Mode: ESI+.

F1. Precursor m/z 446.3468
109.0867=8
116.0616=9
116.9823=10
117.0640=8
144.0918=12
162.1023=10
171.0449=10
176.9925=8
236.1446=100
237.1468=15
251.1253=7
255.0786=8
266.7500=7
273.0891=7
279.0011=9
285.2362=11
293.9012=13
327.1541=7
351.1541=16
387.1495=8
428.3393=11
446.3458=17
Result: Tentative composition C24H48NO6+. Eluted at 357 s.

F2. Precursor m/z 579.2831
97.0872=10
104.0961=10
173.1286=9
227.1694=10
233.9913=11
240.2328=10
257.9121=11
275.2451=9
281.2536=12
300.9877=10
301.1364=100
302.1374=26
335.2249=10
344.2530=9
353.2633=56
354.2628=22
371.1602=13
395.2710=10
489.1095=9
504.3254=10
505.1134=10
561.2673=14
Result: Tentative composition C25H48NaO11S+. Another ion of the same compound would help confirm this. Eluted at 399 s.

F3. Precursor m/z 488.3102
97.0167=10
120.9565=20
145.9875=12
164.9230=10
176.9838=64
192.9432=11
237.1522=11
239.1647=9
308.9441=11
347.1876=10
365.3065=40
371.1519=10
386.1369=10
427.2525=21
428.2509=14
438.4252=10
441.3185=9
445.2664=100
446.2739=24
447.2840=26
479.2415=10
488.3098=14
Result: Tentative composition C23H48NNaO6P+. Eluted at 421 s.

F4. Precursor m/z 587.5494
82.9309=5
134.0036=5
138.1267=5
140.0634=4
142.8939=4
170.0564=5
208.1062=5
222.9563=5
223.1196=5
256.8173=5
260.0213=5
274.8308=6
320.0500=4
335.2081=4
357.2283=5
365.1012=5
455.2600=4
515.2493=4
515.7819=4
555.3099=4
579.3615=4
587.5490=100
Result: Composition C36H72N2NaO2+; not identified further. Another ion of the same compound would help confirm this. Eluted at 631 s.

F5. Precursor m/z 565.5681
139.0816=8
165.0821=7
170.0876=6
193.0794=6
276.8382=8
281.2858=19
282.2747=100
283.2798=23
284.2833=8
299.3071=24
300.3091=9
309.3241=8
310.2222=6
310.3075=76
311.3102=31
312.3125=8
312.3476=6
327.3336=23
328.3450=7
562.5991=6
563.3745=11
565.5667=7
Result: Composition C36H73N2O2+; not identified further. This scan alone may not settle the call. Much of the strong signal is not assigned to this ion. Eluted at 631 s.

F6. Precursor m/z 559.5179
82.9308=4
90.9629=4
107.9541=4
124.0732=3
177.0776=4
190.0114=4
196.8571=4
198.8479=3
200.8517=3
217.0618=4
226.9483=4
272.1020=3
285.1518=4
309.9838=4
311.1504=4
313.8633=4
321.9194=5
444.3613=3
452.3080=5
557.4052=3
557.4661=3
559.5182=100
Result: Tentative composition C34H68N2NaO2+. Another ion of the same compound would help confirm this. Eluted at 730 s.

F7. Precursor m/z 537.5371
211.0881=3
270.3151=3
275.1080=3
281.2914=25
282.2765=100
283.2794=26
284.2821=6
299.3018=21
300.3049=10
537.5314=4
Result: Tentative composition C34H69N2O2+. This scan alone may not settle the call. Eluted at 732 s.

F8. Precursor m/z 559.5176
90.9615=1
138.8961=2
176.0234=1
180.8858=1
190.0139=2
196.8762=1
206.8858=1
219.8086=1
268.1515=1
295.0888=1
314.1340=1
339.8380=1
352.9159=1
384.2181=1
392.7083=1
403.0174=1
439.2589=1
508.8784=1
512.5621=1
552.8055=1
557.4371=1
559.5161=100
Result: Tentative composition C34H68N2NaO2+. Another ion of the same compound would help confirm this. Eluted at 733 s.

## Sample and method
Study organism: Porites
Instrument: maXis
Study design: Metabolomics of coral and algal interface samples, with Porites coral listed as the organism. Blanks and pooled QC runs are included.
Method: maXis QTOF
Dataset: Coral Interface Metabolomics
Keywords: Coral
